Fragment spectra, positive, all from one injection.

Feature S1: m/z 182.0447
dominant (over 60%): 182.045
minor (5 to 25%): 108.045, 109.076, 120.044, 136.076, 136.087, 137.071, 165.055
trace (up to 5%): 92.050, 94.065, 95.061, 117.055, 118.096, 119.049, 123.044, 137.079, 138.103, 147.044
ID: Ion formula probably C8H8NO4+. Another ion of the same compound would help confirm this. The spectrum may be mixed. tR 8.3 min. Collision energy 30.

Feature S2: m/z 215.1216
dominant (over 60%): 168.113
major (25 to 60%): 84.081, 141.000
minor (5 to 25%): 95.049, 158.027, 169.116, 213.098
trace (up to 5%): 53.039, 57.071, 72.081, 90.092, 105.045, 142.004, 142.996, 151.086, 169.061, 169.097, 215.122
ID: By mass alone: 95.049 C6H7O+, 84.081 C5H10N+. No confident formula. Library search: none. The spectrum may be mixed. tR 7.9 min. Collision energy 30.

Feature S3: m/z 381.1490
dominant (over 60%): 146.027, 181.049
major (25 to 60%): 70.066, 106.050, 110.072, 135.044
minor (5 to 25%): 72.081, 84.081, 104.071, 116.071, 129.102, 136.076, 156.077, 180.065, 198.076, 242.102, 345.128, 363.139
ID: Losses from the precursor: H2O to 363.139, 2 H2O to 345.128. By mass alone: 156.077 C6H10N3O2+, 116.071 C5H10NO2+, 106.050 C3H8NO3+, 104.071 C4H10NO2+, 84.081 C5H10N+, 72.081 C4H10N+, 70.066 C4H8N+. No confident formula. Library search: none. tR 8.3 min. Collision energy 30.

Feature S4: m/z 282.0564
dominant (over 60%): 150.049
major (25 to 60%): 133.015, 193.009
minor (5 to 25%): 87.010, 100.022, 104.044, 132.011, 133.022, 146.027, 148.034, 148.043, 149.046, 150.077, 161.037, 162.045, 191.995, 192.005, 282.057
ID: No confident formula. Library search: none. tR 8.3 min. Collision energy 30.

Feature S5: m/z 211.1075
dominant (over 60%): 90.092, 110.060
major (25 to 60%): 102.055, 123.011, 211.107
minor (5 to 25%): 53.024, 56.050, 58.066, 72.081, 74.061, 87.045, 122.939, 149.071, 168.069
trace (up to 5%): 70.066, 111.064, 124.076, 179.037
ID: Ion formula probably C10H15N2O3+. This spectrum alone may not be enough to confirm it. Confidence 0.73. tR 8.3 min. Collision energy 30.
Structure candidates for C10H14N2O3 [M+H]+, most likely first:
Pelopurin A, O=C1C2CCCN2C(=O)C2(O)CCCN12: 0.26
C=CCC1C(=O)N2CCCC2C(=O)N1O: 0.06
not listed: 0.68
Assigned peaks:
56.050 C3H6N+
58.066 C3H8N+
72.081 C4H10N+
74.061 C3H8NO+
87.045 C4H7O2+
90.092 C4H12NO+
102.055 C4H8NO2+
110.060 C6H8NO+
124.076 C7H10NO+
149.071 C8H9N2O+
211.107 C10H15N2O3+ precursor

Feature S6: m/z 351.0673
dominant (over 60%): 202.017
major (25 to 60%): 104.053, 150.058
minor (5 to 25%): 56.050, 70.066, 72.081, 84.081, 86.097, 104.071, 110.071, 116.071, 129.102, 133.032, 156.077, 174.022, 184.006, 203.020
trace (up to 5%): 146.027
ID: By mass alone: 116.071 C5H10NO2+, 104.071 C4H10NO2+, 86.097 C5H12N+, 84.081 C5H10N+, 72.081 C4H10N+, 70.066 C4H8N+, 56.050 C3H6N+. Tentative formulas, best first: C12H19N2O6S2+ (score 0.12, explains 93%). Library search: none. tR 8.0 min. Collision energy 30.

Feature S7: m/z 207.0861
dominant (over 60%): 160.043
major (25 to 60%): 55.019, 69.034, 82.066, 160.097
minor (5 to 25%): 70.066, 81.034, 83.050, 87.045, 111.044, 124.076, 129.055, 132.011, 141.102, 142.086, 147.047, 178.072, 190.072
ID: By mass alone: 87.045 C4H7O2+, 83.050 C5H7O+, 82.066 C5H8N+, 81.034 C5H5O+, 70.066 C4H8N+, 69.034 C4H5O+, 55.019 C3H3O+. No confident formula. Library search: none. tR 8.2 min. Collision energy 30.

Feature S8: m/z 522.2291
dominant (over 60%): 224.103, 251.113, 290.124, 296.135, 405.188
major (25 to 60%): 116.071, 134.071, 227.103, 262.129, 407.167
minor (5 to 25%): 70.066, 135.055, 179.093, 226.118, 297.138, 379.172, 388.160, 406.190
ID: By mass alone: 134.071 C7H8N3+, 116.071 C5H10NO2+, 70.066 C4H8N+. Tentative formulas, best first: C21H36N3O12+ (score 0.28, explains 97%). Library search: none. tR 8.1 min. Collision energy 30.

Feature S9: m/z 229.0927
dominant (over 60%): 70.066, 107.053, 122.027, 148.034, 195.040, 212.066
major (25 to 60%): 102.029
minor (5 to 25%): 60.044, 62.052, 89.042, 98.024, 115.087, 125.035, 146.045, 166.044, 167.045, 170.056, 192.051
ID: Losses from the precursor: NH3 to 212.066. By mass alone: 170.056 C6H8N3O3+, 125.035 C5H5N2O2+, 115.087 C5H11N2O+, 98.024 C4H4NO2+, 70.066 C4H8N+, 60.044 C2H6NO+. No confident formula. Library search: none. tR 7.8 min. Collision energy 30.

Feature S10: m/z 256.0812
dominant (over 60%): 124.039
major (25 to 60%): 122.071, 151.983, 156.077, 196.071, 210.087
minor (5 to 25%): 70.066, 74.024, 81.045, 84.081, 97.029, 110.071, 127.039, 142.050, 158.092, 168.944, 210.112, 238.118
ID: Ion formula probably C11H14NO6+. Another ion of the same compound would help confirm this. tR 7.9 min. Collision energy 30.

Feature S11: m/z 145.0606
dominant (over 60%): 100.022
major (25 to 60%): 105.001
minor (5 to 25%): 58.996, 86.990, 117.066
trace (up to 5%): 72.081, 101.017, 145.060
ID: Composition C5H9N2O3+; not identified further. Possibly formed in the source. Much of the strong signal is not assigned to this ion. tR 8.2 min. Collision energy 30.

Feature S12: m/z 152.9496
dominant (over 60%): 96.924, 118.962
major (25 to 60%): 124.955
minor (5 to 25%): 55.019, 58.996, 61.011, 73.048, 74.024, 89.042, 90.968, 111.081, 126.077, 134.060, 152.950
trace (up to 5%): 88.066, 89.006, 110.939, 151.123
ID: Ion formula probably C3H5OS3+. Confidence 0.60. tR 8.1 min. Collision energy 30.
Assigned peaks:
55.019 C3H3O+
58.996 C2H3S+
61.011 C2H5S+
89.006 C3H5OS+
90.968 C2H3S2+
96.924 HS3+
110.939 CH3S3+
118.962 C3H3OS2+
124.955 C2H5S3+
152.950 C3H5OS3+ precursor

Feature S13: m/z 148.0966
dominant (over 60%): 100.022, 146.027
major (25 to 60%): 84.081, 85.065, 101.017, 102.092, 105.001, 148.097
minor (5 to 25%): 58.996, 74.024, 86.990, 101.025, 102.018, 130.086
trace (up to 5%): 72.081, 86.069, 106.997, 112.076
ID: Composition C6H14NO3+; not identified further. Much of the strong signal is not assigned to this ion. tR 8.3 min. Collision energy 30.

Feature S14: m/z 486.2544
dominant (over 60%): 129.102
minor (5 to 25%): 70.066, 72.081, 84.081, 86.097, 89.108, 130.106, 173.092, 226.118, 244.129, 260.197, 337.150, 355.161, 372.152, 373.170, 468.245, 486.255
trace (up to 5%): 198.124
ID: Ion formula probably C21H36N5O8+. Confidence 0.80. tR 7.9 min. Collision energy 30.
Assigned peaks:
70.066 C4H8N+
72.081 C4H10N+
84.081 C5H10N+
86.097 C5H12N+
89.108 C4H13N2+
129.102 C6H13N2O+
173.092 C7H13N2O3+
198.124 C9H16N3O2+
226.118 C10H16N3O3+
244.129 C10H18N3O4+
260.197 C12H26N3O3+
337.150 C15H21N4O5+
355.161 C15H23N4O6+
372.152 C14H22N5O7+
373.170 C15H25N4O7+
468.245 C21H34N5O7+
486.255 C21H36N5O8+ precursor

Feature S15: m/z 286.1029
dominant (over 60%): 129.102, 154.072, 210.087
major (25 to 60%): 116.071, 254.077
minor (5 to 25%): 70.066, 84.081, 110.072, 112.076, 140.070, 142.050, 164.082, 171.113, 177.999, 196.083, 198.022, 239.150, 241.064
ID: Losses from the precursor: CH4O to 254.077. Tentative formulas, best first: C11H16N3O6+ (score 0.96, explains 80%). The first would be C11H15N3O6 as [M+H]+. If C11H16N3O6+: main product ions: 254.077 C10H12N3O5+, 210.087 C9H12N3O3+, 171.113 C8H15N2O2+, 164.082 C8H10N3O+, 154.072 C4H12NO5+, 142.050 C6H8NO3+, 140.070 C7H10NO2+, 129.102 C6H13N2O+, 116.071 C5H10NO2+, 112.076 C6H10NO+, 110.072 C5H8N3+, 84.081 C5H10N+, 70.066 C4H8N+. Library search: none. The spectrum may be mixed. tR 8.0 min. Collision energy 30.

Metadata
Sample origin: Mus musculus gut microbiota
Acquired on: Thermo Q Exactive Orbitrap
Study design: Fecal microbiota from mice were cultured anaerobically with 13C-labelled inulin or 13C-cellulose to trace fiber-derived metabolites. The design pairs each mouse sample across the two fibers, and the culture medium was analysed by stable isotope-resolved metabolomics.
Time: 24 h
Treatment: 13C-cellulose
Dose: 4 g/L
Material: culture medium of fecal microbiota
Method: HILIC positive mode
Study: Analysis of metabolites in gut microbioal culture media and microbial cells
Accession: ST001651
